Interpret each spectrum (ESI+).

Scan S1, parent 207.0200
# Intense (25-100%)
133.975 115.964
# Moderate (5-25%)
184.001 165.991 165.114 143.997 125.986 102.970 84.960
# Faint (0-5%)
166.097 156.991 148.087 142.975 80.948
Reads as inorganic or metal-containing ion. RT = 18.0 min

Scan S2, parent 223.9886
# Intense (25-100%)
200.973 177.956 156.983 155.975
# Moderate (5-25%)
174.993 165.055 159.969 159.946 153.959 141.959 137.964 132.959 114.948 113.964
Reads as inorganic or metal-containing ion. RT = 17.9 min

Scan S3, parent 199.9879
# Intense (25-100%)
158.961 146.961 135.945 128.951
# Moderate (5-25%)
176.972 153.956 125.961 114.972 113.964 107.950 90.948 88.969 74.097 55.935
Reads as inorganic or metal-containing ion. RT = 18.1 min

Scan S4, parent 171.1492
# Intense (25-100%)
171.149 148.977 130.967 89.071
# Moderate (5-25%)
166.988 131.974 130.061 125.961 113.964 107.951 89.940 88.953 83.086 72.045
Best ion formula, uncertain: C9H19N2O+. Some main peaks are unassigned, so the spectrum may be mixed. RT = 18.0 min

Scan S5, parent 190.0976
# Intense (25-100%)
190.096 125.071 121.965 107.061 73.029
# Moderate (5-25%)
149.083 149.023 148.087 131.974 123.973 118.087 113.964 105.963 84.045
C10H12N3O+; most likely C10H11N3O as [M+H]+. No structure assigned. RT = 18.0 min

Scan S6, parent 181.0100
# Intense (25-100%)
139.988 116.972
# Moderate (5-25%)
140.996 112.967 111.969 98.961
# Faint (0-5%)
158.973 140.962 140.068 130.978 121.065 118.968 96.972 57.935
Reads as inorganic or metal-containing ion. RT = 17.9 min

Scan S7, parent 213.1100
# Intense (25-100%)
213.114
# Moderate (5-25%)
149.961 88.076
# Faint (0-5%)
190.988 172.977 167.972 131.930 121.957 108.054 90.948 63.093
Reads as inorganic or metal-containing ion. RT = 17.9 min

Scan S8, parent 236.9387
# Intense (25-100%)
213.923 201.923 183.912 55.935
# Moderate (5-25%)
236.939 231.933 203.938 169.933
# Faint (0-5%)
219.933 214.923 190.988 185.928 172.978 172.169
Reads as inorganic or metal-containing ion. RT = 17.8 min

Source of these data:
Mass spectrometer: Q-Exactive plus
Study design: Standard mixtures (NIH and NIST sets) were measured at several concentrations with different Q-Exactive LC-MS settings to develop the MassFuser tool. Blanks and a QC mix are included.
Sample metadata: method: MS1 resolution 35K, TOP4; material: NIST standard mixture; run type: standard; dose: 0.0001 relative concentration
Title: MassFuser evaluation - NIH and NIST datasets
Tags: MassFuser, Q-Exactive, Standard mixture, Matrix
